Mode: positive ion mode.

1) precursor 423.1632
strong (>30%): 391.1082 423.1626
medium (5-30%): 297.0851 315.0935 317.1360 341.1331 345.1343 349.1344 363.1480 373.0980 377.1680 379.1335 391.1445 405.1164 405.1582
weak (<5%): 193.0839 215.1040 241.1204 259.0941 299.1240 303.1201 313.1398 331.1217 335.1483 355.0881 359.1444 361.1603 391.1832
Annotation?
Ion formula probably C21H27O9+. This scan alone may not settle the call. Retention 282 s.

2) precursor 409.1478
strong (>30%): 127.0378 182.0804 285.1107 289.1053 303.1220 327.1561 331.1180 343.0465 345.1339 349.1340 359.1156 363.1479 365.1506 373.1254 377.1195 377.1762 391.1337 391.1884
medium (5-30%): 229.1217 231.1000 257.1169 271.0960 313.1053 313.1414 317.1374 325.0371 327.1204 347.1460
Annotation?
Precursor loses CH4O to 377.1195, 2 H2O to 373.1254. By mass alone: 127.0378 C6H7O3+. Retention 281 s.

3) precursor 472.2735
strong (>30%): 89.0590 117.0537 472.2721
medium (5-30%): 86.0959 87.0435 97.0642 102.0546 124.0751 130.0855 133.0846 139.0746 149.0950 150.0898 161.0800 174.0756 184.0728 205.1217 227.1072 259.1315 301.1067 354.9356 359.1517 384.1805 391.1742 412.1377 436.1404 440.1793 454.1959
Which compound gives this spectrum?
Likely formula C20H38O11 ([M+NH4]+, ion C20H42NO11+). This scan alone may not settle the call. Retention 285 s.
Possible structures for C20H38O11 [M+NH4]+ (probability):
CCOC(=O)CCOCCOCCOCCOCCOCCOCCOCC(=O)OC 0.11
COC(=O)COCCOCCOCCOCCOCCOCCOCCOCC(C)=O (in silico) 0.04
COC(=O)CCCOCCOCCOCCOCCOCCOCCOCC(=O)OC (in silico) 0.03
none of these 0.82
Assigned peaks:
87.0435 C4H7O2+
89.0590 C4H9O2+
97.0642 C6H9O+
117.0537 C5H9O3+
133.0846 C6H13O3+
139.0746 C8H11O2+
149.0950 C10H13O+
150.0898 C9H12NO+
161.0800 C7H13O4+
174.0756 C7H12NO4+
205.1217 C13H17O2+
259.1315 C16H19O3+
359.1517 C13H27O11+
472.2721 precursor

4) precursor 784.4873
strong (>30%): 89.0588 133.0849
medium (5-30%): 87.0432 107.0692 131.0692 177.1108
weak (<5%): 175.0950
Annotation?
[M+NH4]+ of C34H70O18, probably HO-PEG17-OH, OCCOCCOCCOCCOCCOCCOCCOCCOCCOCCOCCOCCOCCOCCOCCOCCOCCO. Likely class: Organooxygen compounds. Retention 279 s.
Possible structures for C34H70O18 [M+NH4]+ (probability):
HO-PEG17-OH, OCCOCCOCCOCCOCCOCCOCCOCCOCCOCCOCCOCCOCCOCCOCCOCCOCCO 0.87
none of these 0.13
Assigned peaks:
87.0432 C4H7O2+
89.0588 C4H9O2+
107.0692 C4H11O3+
131.0692 C6H11O3+
133.0849 C6H13O3+
175.0950 C8H15O4+
177.1108 C8H17O4+

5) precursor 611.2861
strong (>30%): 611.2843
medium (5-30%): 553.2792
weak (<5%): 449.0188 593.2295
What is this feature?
[M+Na]+ of C25H48O15; best candidate, uncertain: COC(=O)COCCOCCOCCOCCOCCOCCOCCOCCOCCOCCOCC(=O)O. Likely class: Carboxylic acids and derivatives. Another ion of the same compound would help confirm this. Retention 283 s.
Assigned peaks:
553.2792 C23H46NaO13+ (loss of C2H2O2)
611.2843 precursor

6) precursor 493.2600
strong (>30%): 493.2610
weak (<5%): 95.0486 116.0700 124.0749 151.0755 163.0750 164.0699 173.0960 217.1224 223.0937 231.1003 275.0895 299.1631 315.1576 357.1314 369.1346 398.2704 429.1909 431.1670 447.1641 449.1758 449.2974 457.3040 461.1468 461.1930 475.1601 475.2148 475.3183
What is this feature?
Ion formula probably C21H42NaO11+. Another ion of the same compound would help confirm this. Retention 290 s.

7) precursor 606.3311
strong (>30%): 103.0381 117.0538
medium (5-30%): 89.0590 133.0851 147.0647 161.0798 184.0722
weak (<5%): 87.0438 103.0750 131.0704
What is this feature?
[M+NH4]+ of C25H48O15, probably COC(=O)COCCOCCOCCOCCOCCOCCOCCOCCOCCOCCOCC(=O)O. Likely class: Carboxylic acids and derivatives. Retention 283 s.
Possible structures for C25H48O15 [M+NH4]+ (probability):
COC(=O)COCCOCCOCCOCCOCCOCCOCCOCCOCCOCCOCC(=O)O 0.70
none of these 0.30
Assigned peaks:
87.0438 C4H7O2+
89.0590 C4H9O2+
103.0381 C4H7O3+
103.0750 C5H11O2+
117.0538 C5H9O3+
133.0851 C6H13O3+
147.0647 C6H11O4+
161.0798 C7H13O4+
184.0722 C9H12O4+•

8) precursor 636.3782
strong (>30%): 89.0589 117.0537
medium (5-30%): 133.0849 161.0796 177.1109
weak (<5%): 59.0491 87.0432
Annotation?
[M+NH4]+ of C27H54O15, probably COC(=O)COCCOCCOCCOCCOCCOCCOCCOCCOCCOCCOCCOCCO. Likely class: Carboxylic acids and derivatives. Retention 286 s.
Possible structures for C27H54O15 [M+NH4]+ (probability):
COC(=O)COCCOCCOCCOCCOCCOCCOCCOCCOCCOCCOCCOCCO 0.74
O=C(O)CCOCCOCCOCCOCCOCCOCCOCCOCCOCCOCCOCCOCCO 0.06
none of these 0.20
Assigned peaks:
59.0491 C3H7O+
87.0432 C4H7O2+
89.0589 C4H9O2+
117.0537 C5H9O3+
133.0849 C6H13O3+
161.0796 C7H13O4+
177.1109 C8H17O4+

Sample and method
Source given for the study: environmental samples
Acquired on: LTQ Orbitrap Elite
Sample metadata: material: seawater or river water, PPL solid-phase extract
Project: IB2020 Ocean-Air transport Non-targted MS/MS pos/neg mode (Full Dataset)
